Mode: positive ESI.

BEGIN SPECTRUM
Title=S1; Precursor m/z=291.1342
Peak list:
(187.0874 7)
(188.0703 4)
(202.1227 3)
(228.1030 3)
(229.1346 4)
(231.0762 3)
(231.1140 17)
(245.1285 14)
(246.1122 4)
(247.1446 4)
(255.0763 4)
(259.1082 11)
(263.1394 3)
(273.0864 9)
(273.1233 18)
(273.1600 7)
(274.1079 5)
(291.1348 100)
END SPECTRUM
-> Ion C15H19N2O4+, likely [M+H]+ of C15H18N2O4; structure open. Observed at 3.2 min.
Annotated peaks: m/z 291.1348 C15H19N2O4+ precursor | m/z 274.1079 C15H16NO4+ (NH3 lost) | m/z 273.1233 C15H17N2O3+ (H2O lost) | m/z 263.1394 C14H19N2O3+ (CO lost) | m/z 259.1082 C14H15N2O3+ (CH4O lost) | m/z 247.1446 C14H19N2O2+ (CO2 lost) | m/z 246.1122 C14H16NO3+ (CH3NO lost) | m/z 245.1285 C14H17N2O2+ (CH2O2 lost) | m/z 231.0762 C12H11N2O3+ (C3H8O lost) | m/z 229.1346 C14H17N2O+ (CH2O3 lost) | m/z 228.1030 C14H14NO2+ (CH5NO2 lost) | m/z 202.1227 C13H16NO+ (C2H3NO3 lost) | m/z 188.0703 C11H10NO2+ | m/z 187.0874 C11H11N2O+

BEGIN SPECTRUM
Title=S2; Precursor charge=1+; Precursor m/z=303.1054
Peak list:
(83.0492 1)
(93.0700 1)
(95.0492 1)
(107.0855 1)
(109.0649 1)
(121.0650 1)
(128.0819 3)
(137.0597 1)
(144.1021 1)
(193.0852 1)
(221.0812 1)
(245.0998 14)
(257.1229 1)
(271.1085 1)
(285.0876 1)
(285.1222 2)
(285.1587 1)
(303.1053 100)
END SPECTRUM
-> Best ion formula, uncertain: C11H20NaO8+. Observed at 3.4 min.
Annotated peaks: m/z 303.1053 C11H20NaO8+ precursor | m/z 245.0998 C9H18NaO6+ (C2H2O2 lost) | m/z 137.0597 C8H9O2+ | m/z 121.0650 C8H9O+ | m/z 109.0649 C7H9O+ | m/z 107.0855 C8H11+ | m/z 95.0492 C6H7O+ | m/z 93.0700 C7H9+ | m/z 83.0492 C5H7O+

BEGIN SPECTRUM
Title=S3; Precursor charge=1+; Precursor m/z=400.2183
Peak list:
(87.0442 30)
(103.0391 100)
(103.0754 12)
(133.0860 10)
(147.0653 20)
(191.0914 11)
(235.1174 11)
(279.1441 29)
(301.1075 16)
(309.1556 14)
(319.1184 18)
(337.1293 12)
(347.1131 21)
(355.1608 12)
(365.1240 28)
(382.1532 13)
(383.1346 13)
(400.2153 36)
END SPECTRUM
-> Ion C16H34NO10+, likely [M+NH4]+ of C16H30O10; structure open. Observed at 3.4 min.
Annotated peaks: m/z 400.2153 C16H34NO10+ precursor | m/z 355.1608 C14H27O10+ (C2H7N lost) | m/z 279.1441 C12H23O7+ | m/z 235.1174 C10H19O6+ | m/z 191.0914 C8H15O5+ | m/z 147.0653 C6H11O4+ | m/z 133.0860 C6H13O3+ | m/z 103.0754 C5H11O2+ | m/z 103.0391 C4H7O3+ | m/z 87.0442 C4H7O2+
Possible structures for C16H30O10 [M+NH4]+ (probability): 0.14 CCOC(=O)COCCOCCOCCOCCOCCOCC(=O)O (in silico) | 0.05 COC(=O)CCOCCOCCOCCOCCOCCOCC(=O)O | 0.81 none of these

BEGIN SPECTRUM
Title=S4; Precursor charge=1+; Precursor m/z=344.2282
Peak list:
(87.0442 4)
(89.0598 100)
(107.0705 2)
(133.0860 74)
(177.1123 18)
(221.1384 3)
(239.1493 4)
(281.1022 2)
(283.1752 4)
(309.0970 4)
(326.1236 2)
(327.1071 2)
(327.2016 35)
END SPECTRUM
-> [M+NH4]+ of C14H30O8; best candidate, uncertain: heptaethylene glycol, OCCOCCOCCOCCOCCOCCOCCO. Observed at 3.4 min.
Annotated peaks: m/z 327.2016 C14H31O8+ (NH3 lost) | m/z 177.1123 C8H17O4+ | m/z 133.0860 C6H13O3+ | m/z 89.0598 C4H9O2+
Possible structures for C14H30O8 [M+NH4]+ (probability): 0.56 heptaethylene glycol, OCCOCCOCCOCCOCCOCCOCCO | 0.44 none of these

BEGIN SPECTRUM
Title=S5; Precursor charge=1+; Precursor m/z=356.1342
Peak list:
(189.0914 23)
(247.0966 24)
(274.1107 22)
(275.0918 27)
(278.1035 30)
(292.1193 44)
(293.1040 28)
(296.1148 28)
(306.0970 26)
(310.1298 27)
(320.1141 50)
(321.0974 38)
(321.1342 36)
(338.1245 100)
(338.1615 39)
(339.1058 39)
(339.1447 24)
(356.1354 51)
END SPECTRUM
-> Best ion formula, uncertain: C16H22NO8+. Observed at 3.2 min.

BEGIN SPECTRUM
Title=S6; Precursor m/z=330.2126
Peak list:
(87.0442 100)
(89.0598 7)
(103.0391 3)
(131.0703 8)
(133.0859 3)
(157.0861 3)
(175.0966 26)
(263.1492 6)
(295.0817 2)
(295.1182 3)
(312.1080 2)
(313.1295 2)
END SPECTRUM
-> Best ion formula, uncertain: C13H32NO8+. This ion alone may not settle the call. Observed at 3.1 min.
Annotated peaks: m/z 263.1492 C12H23O6+ (CH9NO2 lost) | m/z 175.0966 C8H15O4+ | m/z 131.0703 C6H11O3+ | m/z 89.0598 C4H9O2+ | m/z 87.0442 C4H7O2+

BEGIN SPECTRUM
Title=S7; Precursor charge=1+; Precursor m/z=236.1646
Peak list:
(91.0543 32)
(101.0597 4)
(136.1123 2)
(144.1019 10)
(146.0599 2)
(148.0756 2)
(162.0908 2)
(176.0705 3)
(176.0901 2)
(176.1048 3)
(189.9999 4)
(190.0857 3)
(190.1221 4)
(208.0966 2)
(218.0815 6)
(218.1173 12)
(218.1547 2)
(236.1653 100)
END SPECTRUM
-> Ion C14H22NO2+, likely [M+H]+ of C14H21NO2; structure open. Observed at 3.1 min.
Annotated peaks: m/z 236.1653 C14H22NO2+ precursor | m/z 218.1547 C14H20NO+ (H2O lost) | m/z 190.1221 C12H16NO+ (C2H6O lost) | m/z 162.0908 C10H12NO+ (C4H10O lost) | m/z 148.0756 C9H10NO+ (C5H12O lost) | m/z 144.1019 C7H14NO2+ (C7H8 lost) | m/z 136.1123 C9H14N+ | m/z 101.0597 C5H9O2+ | m/z 91.0543 C7H7+
Possible structures for C14H21NO2 [M+H]+ (probability): 0.18 5-(1-phenylpropan-2-ylamino)pentanoic acid, CC(Cc1ccccc1)NCCCCC(=O)O | 0.04 3-methyl-2-(1-phenylpropan-2-ylamino)butanoic acid, CC(Cc1ccccc1)NC(C(=O)O)C(C)C | 0.78 none of these

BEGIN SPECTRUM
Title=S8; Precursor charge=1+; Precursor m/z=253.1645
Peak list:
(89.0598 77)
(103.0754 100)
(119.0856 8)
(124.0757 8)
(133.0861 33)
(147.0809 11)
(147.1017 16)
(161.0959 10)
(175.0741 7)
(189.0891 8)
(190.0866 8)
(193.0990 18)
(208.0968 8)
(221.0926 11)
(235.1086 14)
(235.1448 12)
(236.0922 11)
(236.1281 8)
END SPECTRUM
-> Low-mass fragments fit 147.1017 C7H15O3+, 133.0861 C6H13O3+, 124.0757 C7H10NO+, 103.0754 C5H11O2+, 89.0598 C4H9O2+. Often a marker: 133.0861 (polyethylene glycol unit), 89.0598 (polyethylene glycol unit); isomers are possible. Tentative formulas, best first: C11H25O6+ (score 0.30, explains 40%). Observed at 3.3 min.

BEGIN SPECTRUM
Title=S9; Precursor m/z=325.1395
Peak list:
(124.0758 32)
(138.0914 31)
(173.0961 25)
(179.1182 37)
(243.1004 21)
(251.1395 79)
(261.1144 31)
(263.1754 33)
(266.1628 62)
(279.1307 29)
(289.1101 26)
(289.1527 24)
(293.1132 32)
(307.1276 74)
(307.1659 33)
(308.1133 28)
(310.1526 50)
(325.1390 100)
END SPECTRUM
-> Best ion formula, uncertain: C15H21N2O6+. Observed at 3.6 min.
Annotated peaks: m/z 325.1390 C15H21N2O6+ precursor | m/z 308.1133 C15H18NO6+ (NH3 lost) | m/z 293.1132 C14H17N2O5+ (CH4O lost) | m/z 251.1395 C13H19N2O3+ (C2H2O3 lost) | m/z 179.1182 C10H15N2O+ | m/z 173.0961 C12H13O+ | m/z 138.0914 C8H12NO+ | m/z 124.0758 C7H10NO+

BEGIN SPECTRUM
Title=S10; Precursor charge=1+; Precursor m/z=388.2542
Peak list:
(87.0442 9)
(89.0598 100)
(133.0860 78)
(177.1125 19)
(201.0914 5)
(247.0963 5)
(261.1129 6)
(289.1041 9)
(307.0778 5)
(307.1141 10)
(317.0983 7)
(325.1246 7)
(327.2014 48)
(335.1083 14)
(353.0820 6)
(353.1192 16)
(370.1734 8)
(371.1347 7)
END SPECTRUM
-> Likely Octaethylene glycol, OCCOCCOCCOCCOCCOCCOCCOCCO (C16H34O9, [M+NH4]+). Observed at 3.3 min.
Annotated peaks: m/z 327.2014 C14H31O8+ from *OCCOCCOCCOCCOCCOCCOCCO | m/z 201.0914 C13H13O2+ | m/z 177.1125 C8H17O4+ from *CCOCCOCCOCCO | m/z 133.0860 C6H13O3+ from *CCOCCOCCO | m/z 89.0598 C4H9O2+ from *CCOCCO | m/z 87.0442 C4H7O2+
Possible structures for C16H34O9 [M+NH4]+ (probability): 0.83 Octaethylene glycol, OCCOCCOCCOCCOCCOCCOCCOCCO | 0.17 none of these

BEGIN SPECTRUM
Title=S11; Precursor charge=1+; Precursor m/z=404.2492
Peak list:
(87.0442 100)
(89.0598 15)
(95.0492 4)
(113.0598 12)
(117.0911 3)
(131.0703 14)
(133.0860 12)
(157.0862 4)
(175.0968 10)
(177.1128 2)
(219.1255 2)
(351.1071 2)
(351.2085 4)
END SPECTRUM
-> Best ion formula, uncertain: C16H38NO10+. This ion alone may not settle the call. Observed at 3.3 min.
Annotated peaks: m/z 175.0968 C8H15O4+ | m/z 133.0860 C6H13O3+ | m/z 131.0703 C6H11O3+ | m/z 113.0598 C6H9O2+ | m/z 95.0492 C6H7O+ | m/z 89.0598 C4H9O2+ | m/z 87.0442 C4H7O2+

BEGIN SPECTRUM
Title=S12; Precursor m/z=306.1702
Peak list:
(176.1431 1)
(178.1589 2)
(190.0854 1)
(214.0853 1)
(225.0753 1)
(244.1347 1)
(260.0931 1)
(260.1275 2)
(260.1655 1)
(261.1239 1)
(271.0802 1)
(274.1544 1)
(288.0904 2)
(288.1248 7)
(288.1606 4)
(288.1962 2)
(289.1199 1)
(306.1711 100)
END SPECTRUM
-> Best ion formula, uncertain: C17H24NO4+. Observed at 3.2 min.

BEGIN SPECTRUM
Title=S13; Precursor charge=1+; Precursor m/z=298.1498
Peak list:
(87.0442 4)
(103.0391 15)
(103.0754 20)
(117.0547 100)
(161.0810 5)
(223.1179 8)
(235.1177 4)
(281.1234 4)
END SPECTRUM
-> [M+NH4]+ of C11H20O8; best candidate, uncertain: COC(=O)COCCOCCOCCOCC(=O)O. Observed at 3.4 min.
Annotated peaks: m/z 235.1177 C10H19O6+ (CH5NO2 lost) | m/z 223.1179 C9H19O6+ (C2H5NO2 lost) | m/z 161.0810 C7H13O4+ | m/z 117.0547 C5H9O3+ | m/z 103.0754 C5H11O2+ | m/z 103.0391 C4H7O3+
Possible structures for C11H20O8 [M+NH4]+ (probability): 0.57 COC(=O)COCCOCCOCCOCC(=O)O | 0.43 none of these

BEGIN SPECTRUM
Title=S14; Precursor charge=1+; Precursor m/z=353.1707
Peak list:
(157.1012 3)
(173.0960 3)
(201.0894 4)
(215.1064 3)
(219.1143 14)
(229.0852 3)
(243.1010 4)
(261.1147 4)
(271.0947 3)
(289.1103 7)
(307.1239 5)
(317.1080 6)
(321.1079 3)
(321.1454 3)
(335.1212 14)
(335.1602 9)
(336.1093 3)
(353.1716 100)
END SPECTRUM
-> Losses from the precursor: H2O to 335.1602, CH4O to 321.1454. Low-mass fragments fit 157.1012 C12H13+. Observed at 3.3 min.

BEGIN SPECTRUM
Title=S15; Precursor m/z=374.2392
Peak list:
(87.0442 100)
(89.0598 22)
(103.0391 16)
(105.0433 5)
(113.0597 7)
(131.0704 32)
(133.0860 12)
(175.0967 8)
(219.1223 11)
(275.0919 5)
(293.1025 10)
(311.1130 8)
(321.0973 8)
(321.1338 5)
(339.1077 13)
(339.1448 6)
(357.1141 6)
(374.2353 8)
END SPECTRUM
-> Ion C15H36NO9+, likely [M+NH4]+ of C15H32O9; structure open. Likely class: Organooxygen compounds. A better scan would help confirm this. Observed at 3.5 min.
Annotated peaks: m/z 374.2353 C15H36NO9+ precursor | m/z 175.0967 C8H15O4+ | m/z 133.0860 C6H13O3+ | m/z 131.0704 C6H11O3+ | m/z 113.0597 C6H9O2+ | m/z 103.0391 C4H7O3+ | m/z 89.0598 C4H9O2+ | m/z 87.0442 C4H7O2+
Possible structures for C15H32O9 [M+NH4]+ (probability): 0.13 OCCOCCOCCOCCOCCOCCOCC(O)CO | 0.87 none of these

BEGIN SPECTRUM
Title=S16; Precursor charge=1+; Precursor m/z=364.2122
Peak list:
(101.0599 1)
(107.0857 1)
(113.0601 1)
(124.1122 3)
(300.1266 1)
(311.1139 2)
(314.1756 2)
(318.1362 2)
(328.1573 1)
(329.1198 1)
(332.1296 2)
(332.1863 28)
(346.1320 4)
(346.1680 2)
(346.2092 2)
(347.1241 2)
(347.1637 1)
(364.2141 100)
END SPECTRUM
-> Best ion formula, uncertain: C20H30NO5+. Observed at 3.5 min.
Annotated peaks: m/z 364.2141 C20H30NO5+ precursor | m/z 332.1863 C19H26NO4+ (CH4O lost) | m/z 314.1756 C19H24NO3+ (CH6O2 lost) | m/z 124.1122 C8H14N+ | m/z 101.0599 C5H9O2+

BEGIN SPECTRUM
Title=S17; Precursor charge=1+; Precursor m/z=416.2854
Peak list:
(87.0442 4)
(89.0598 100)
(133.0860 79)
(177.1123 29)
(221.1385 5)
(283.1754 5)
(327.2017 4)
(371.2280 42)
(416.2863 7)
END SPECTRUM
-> Ion C18H42NO9+, likely [M+NH4]+ of C18H38O9; structure open. Observed at 3.6 min.
Annotated peaks: m/z 416.2863 C18H42NO9+ precursor | m/z 371.2280 C16H35O9+ (C2H7N lost) | m/z 327.2017 C14H31O8+ (C4H11NO lost) | m/z 283.1754 C12H27O7+ | m/z 221.1385 C10H21O5+ | m/z 177.1123 C8H17O4+ | m/z 133.0860 C6H13O3+ | m/z 89.0598 C4H9O2+ | m/z 87.0442 C4H7O2+
Possible structures for C18H38O9 [M+NH4]+ (probability): 0.41 3,6,9,12,15,18,21,24-octaoxahexacosan-1-ol, CCOCCOCCOCCOCCOCCOCCOCCOCCO | 0.59 none of these

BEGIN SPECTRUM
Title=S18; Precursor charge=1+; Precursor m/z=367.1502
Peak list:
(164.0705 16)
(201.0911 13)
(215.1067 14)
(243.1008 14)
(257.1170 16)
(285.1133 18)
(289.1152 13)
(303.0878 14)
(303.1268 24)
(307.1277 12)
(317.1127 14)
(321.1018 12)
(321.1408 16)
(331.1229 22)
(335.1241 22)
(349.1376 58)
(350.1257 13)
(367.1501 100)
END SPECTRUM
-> The ion is C17H23N2O7+. This ion alone may not settle the call. Observed at 3.3 min.
Annotated peaks: m/z 367.1501 C17H23N2O7+ precursor | m/z 335.1241 C16H19N2O6+ (CH4O lost) | m/z 317.1127 C16H17N2O5+ (CH6O2 lost) | m/z 289.1152 C12H19NO7+• | m/z 257.1170 C16H17O3+ | m/z 243.1008 C15H15O3+ | m/z 215.1067 C14H15O2+ | m/z 201.0911 C13H13O2+ | m/z 164.0705 C9H10NO2+

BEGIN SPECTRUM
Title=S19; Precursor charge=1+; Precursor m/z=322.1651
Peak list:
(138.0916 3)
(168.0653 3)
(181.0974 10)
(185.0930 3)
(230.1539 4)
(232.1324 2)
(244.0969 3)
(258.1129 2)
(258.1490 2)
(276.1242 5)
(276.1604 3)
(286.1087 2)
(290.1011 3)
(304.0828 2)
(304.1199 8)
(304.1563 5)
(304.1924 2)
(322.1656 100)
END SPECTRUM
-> The ion is C17H24NO5+. A better scan would help confirm this. Observed at 3.4 min.

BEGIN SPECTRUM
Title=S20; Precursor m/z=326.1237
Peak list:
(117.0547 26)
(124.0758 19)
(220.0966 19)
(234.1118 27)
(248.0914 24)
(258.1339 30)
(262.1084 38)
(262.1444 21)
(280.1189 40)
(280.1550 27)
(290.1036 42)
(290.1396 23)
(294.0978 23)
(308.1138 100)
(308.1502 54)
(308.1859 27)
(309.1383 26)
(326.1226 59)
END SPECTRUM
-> Ion C15H20NO7+, likely [M+H]+ of C15H19NO7; structure open. Observed at 3.6 min.
Annotated peaks: m/z 326.1226 C15H20NO7+ precursor | m/z 308.1138 C15H18NO6+ (H2O lost) | m/z 294.0978 C14H16NO6+ (CH4O lost) | m/z 280.1189 C14H18NO5+ (CH2O2 lost) | m/z 262.1084 C14H16NO4+ (CH2O2 + H2O lost) | m/z 248.0914 C13H14NO4+ (C2H6O3 lost) | m/z 234.1118 C13H16NO3+ (C2H4O4 lost) | m/z 220.0966 C12H14NO3+ | m/z 124.0758 C7H10NO+ | m/z 117.0547 C5H9O3+

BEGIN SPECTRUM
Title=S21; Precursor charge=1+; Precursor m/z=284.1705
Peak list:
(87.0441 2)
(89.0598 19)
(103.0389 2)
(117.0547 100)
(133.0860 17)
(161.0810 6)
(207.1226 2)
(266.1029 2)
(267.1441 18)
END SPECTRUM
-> [M+NH4]+ of C11H22O7; best candidate, uncertain: COC(=O)COCCOCCOCCOCCO. Likely class: Carboxylic acids and derivatives. Observed at 3.3 min.
Annotated peaks: m/z 267.1441 C11H23O7+ (NH3 lost) | m/z 133.0860 C6H13O3+ | m/z 117.0547 C5H9O3+ | m/z 89.0598 C4H9O2+
Possible structures for C11H22O7 [M+NH4]+ (probability): 0.69 COC(=O)COCCOCCOCCOCCO | 0.31 none of these

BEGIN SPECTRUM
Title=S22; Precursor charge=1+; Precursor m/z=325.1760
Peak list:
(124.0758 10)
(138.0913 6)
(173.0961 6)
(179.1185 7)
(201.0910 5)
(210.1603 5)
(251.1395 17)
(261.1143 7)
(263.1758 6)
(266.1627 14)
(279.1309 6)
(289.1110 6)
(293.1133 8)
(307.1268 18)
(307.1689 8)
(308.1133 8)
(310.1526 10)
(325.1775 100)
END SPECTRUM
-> Best ion formula, uncertain: C16H25N2O5+. Observed at 3.6 min.
Annotated peaks: m/z 325.1775 C16H25N2O5+ precursor | m/z 310.1526 C15H22N2O5+• | m/z 266.1627 C14H22N2O3+• | m/z 263.1758 C15H23N2O2+ (CH2O3 lost) | m/z 251.1395 C13H19N2O3+ (C3H6O2 lost) | m/z 201.0910 C13H13O2+ | m/z 179.1185 C10H15N2O+ | m/z 173.0961 C12H13O+ | m/z 138.0913 C8H12NO+ | m/z 124.0758 C7H10NO+

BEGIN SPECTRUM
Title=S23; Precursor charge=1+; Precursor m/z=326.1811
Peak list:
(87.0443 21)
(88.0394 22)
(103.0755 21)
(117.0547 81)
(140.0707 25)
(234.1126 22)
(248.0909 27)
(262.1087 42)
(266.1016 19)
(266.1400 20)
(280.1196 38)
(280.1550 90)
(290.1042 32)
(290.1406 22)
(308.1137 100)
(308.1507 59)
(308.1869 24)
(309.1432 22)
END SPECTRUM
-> Best ion formula, uncertain: C13H28NO8+. A better scan would help confirm this. Observed at 3.4 min.

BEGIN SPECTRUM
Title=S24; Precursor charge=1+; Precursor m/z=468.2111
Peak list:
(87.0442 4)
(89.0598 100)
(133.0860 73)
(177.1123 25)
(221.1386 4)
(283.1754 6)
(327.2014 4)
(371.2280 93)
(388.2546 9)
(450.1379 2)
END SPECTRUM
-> [M+NH4]+ of C16H34O12S; best candidate, uncertain: O=S(=O)(O)OCCOCCOCCOCCOCCOCCOCCOCCO. Observed at 3.2 min.
Annotated peaks: m/z 371.2280 C16H35O9+ (H3NO3S lost) | m/z 283.1754 C12H27O7+ | m/z 177.1123 C8H17O4+ | m/z 133.0860 C6H13O3+ | m/z 89.0598 C4H9O2+ | m/z 87.0442 C4H7O2+
Possible structures for C16H34O12S [M+NH4]+ (probability): 0.66 O=S(=O)(O)OCCOCCOCCOCCOCCOCCOCCOCCO | 0.34 none of these

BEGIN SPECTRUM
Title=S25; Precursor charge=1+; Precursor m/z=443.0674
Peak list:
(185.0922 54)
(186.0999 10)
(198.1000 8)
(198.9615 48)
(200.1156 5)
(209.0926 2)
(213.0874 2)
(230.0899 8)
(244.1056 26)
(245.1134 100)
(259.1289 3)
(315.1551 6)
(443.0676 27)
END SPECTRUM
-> Tentative formulas, best first: C18H20ClN2O7S+ (score 0.40, explains 96%). Observed at 3.3 min.

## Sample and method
Source given for the study: environmental samples
Mass spectrometer: Q Exactive
Sample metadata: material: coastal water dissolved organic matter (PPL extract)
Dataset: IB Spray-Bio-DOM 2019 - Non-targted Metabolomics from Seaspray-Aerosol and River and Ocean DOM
